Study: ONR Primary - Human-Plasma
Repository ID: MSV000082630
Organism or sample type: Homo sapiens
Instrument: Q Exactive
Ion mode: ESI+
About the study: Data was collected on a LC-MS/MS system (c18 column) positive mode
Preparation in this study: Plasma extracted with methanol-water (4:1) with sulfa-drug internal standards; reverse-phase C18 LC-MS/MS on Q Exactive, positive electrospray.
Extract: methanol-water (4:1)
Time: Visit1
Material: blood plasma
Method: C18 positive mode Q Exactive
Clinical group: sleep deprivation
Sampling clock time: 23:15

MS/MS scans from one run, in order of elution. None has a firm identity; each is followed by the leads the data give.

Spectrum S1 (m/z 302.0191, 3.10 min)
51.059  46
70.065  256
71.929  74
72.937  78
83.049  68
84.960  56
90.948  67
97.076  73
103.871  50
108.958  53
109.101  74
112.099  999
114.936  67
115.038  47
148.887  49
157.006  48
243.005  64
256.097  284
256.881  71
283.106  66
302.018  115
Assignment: By mass alone: 97.076 C5H9N2+, 83.049 C5H7O+, 70.065 C4H8N+. Commonly read as 70.065 (proline immonium), though other structures fit.

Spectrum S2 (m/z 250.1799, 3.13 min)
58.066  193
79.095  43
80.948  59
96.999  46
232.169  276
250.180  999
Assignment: [M+H]+ of C15H23NO2; best candidate, uncertain: N,O-Desmethyltramadol, CN(C)CC1CCCCC1(O)c1cccc(O)c1. Confidence 0.68.
Assigned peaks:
- m/z 58.066 C3H8N+
- m/z 232.169 C15H22NO+ (H2O lost)
- m/z 250.180 C15H24NO2+ (precursor)
Candidates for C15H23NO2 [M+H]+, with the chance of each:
- N,O-Desmethyltramadol, CN(C)CC1CCCCC1(O)c1cccc(O)c1 (0.68)
- 2-[2-[(dimethylamino)methyl]-1-hydroxycyclohexyl]phenol, CN(C)CC1CCCCC1(O)c1ccccc1O (0.04)
- other (0.28)

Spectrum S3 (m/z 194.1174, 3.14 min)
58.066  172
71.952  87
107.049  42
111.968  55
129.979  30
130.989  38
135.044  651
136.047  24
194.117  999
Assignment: Ion C11H16NO2+, likely [M]+ of C11H16NO2; structure open. Confidence 0.81.
Assigned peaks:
- m/z 58.066 C3H8N+
- m/z 107.049 C7H7O+ (C4H9NO lost)
- m/z 135.044 C8H7O2+ (C3H9N lost)
- m/z 194.117 C11H16NO2+ (precursor)
Candidates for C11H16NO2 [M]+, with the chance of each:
- (4-carboxyphenyl)methyl-trimethylazanium, C[N+](C)(C)Cc1ccc(C(=O)O)cc1 (0.48)
- (3-carboxyphenyl)methyl-trimethylazanium, C[N+](C)(C)Cc1cccc(C(=O)O)c1 (0.03)
- other (0.49)

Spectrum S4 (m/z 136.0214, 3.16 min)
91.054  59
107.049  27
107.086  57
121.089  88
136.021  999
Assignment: Best ion formula, uncertain: C7H6NS+.

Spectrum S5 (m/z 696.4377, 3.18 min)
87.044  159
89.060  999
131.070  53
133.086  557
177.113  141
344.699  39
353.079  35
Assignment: Likely HO-PEG15-OH, OCCOCCOCCOCCOCCOCCOCCOCCOCCOCCOCCOCCOCCOCCOCCO (C30H62O16, [M+NH4]+). Class: Organooxygen compounds. Confidence 0.89.
Assigned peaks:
- m/z 87.044 C4H7O2+
- m/z 89.060 C4H9O2+ (piece *CCOCCO)
- m/z 131.070 C6H11O3+
- m/z 133.086 C6H13O3+ (piece *CCOCCOCCO)
- m/z 177.113 C8H17O4+ (piece *CCOCCOCCOCCO)
Candidates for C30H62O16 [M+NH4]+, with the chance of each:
- HO-PEG15-OH, OCCOCCOCCOCCOCCOCCOCCOCCOCCOCCOCCOCCOCCOCCOCCO (0.89)
- other (0.11)

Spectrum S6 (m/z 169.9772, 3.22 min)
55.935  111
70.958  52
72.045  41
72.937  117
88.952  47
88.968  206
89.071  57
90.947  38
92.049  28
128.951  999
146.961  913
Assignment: Reads as inorganic or metal-containing ion. Confidence 0.80.

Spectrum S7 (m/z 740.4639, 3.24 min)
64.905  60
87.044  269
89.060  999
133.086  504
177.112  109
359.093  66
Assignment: Likely HO-PEG16-OH, OCCOCCOCCOCCOCCOCCOCCOCCOCCOCCOCCOCCOCCOCCOCCOCCO (C32H66O17, [M+NH4]+). Class: Organooxygen compounds. Confidence 0.83.
Assigned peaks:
- m/z 87.044 C4H7O2+
- m/z 89.060 C4H9O2+ (piece *CCOCCO)
- m/z 133.086 C6H13O3+ (piece *CCOCCOCCO)
- m/z 177.112 C8H17O4+ (piece *CCOCCOCCOCCO)
Candidates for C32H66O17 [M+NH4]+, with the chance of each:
- HO-PEG16-OH, OCCOCCOCCOCCOCCOCCOCCOCCOCCOCCOCCOCCOCCOCCOCCOCCO (0.83)
- other (0.17)

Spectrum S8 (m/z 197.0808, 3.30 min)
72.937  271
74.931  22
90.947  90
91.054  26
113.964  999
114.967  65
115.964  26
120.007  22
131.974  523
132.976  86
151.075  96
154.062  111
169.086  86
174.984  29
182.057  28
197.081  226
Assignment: Ion C10H13O4+, likely [M+H]+ of C10H12O4; structure open. Some main peaks are unassigned, so the spectrum may be mixed.

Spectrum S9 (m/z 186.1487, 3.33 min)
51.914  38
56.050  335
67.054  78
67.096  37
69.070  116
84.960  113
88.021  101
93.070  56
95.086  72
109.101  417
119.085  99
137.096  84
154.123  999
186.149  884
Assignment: [M+H]+ of C10H19NO2; best candidate, uncertain: methyl 2-[1-(aminomethyl)cyclohexyl]acetate, COC(=O)CC1(CN)CCCCC1. Confidence 0.50.
Assigned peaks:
- m/z 56.050 C3H6N+
- m/z 67.054 C5H7+
- m/z 69.070 C5H9+
- m/z 93.070 C7H9+ (C3H11NO2 lost)
- m/z 95.086 C7H11+ (C3H9NO2 lost)
- m/z 109.101 C8H13+ (C2H7NO2 lost)
- m/z 119.085 C9H11+ (CH9NO2 lost)
- m/z 137.096 C9H13O+ (CH7NO lost)
- m/z 154.123 C9H16NO+ (CH4O lost)
- m/z 186.149 C10H20NO2+ (precursor)
Candidates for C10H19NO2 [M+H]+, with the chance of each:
- methyl 2-[1-(aminomethyl)cyclohexyl]acetate, COC(=O)CC1(CN)CCCCC1 (0.50)
- other (0.50)

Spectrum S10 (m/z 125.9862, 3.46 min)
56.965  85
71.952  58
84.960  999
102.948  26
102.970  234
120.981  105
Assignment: Reads as calcium adduct ion (CaC3H4NO2+). Confidence 0.65.

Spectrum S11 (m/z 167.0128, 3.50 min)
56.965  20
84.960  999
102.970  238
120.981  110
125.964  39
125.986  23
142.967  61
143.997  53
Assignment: Reads as inorganic or metal-containing ion. Confidence 0.80.

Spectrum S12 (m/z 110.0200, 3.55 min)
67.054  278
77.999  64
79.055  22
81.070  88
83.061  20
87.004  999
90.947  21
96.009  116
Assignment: Reads as magnesium adduct ion (MgC2H4N3O+). This scan alone may not settle the call. Confidence 0.90.

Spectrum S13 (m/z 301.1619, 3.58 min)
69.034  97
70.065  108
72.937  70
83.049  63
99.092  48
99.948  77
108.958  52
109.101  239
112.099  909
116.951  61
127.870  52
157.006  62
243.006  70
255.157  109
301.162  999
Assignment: Neutral losses: CH2O2 to 255.157. By mass alone: 109.101 C8H13+, 99.092 C5H11N2+, 83.049 C5H7O+, 70.065 C4H8N+, 69.034 C4H5O+. Candidate ion formulas, none certain: C11H21N6O4+ (62% of fragment height).

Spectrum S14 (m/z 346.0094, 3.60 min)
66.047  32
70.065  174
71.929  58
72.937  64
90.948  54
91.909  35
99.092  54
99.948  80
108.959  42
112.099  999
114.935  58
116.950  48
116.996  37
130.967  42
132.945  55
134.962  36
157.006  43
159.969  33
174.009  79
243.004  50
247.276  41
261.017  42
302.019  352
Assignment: Neutral losses: CO2 to 302.019. By mass alone: 99.092 C5H11N2+, 70.065 C4H8N+. Commonly read as 70.065 (proline immonium), though other structures fit.

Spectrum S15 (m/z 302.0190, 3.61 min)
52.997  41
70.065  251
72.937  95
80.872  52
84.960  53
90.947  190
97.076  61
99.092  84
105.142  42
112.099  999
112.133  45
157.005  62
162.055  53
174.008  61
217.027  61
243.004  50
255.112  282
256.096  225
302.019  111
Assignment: By mass alone: 99.092 C5H11N2+, 97.076 C5H9N2+, 70.065 C4H8N+. Commonly read as 70.065 (proline immonium), though other structures fit.

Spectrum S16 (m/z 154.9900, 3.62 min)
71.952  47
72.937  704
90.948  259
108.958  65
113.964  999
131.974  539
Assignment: Reads as inorganic or metal-containing ion. Confidence 0.80.

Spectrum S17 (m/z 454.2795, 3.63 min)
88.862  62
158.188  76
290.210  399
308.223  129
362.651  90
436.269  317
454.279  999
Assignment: Ion C24H40NO7+, likely [M+H]+ of C24H39NO7; structure open. Confidence 0.82.
Assigned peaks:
- m/z 290.210 C18H28NO2+
- m/z 436.269 C24H38NO6+ (H2O lost)
- m/z 454.279 C24H40NO7+ (precursor)

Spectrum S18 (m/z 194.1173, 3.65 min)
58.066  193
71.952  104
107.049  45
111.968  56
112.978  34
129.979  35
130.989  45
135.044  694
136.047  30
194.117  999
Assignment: Ion C11H16NO2+, likely [M]+ of C11H16NO2; structure open. Confidence 0.81.
Assigned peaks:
- m/z 58.066 C3H8N+
- m/z 107.049 C7H7O+ (C4H9NO lost)
- m/z 135.044 C8H7O2+ (C3H9N lost)
- m/z 194.117 C11H16NO2+ (precursor)
Candidates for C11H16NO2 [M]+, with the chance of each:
- (4-carboxyphenyl)methyl-trimethylazanium, C[N+](C)(C)Cc1ccc(C(=O)O)cc1 (0.48)
- (3-carboxyphenyl)methyl-trimethylazanium, C[N+](C)(C)Cc1cccc(C(=O)O)c1 (0.03)
- other (0.49)

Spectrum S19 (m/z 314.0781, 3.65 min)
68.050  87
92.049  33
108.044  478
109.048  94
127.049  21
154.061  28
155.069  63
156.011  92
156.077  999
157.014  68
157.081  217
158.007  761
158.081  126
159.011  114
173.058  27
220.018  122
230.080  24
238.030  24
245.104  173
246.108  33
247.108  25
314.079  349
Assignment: By mass alone: 158.081 C7H12NO3+, 156.077 C6H10N3O2+, 108.044 C6H6NO+, 68.050 C4H6N+.
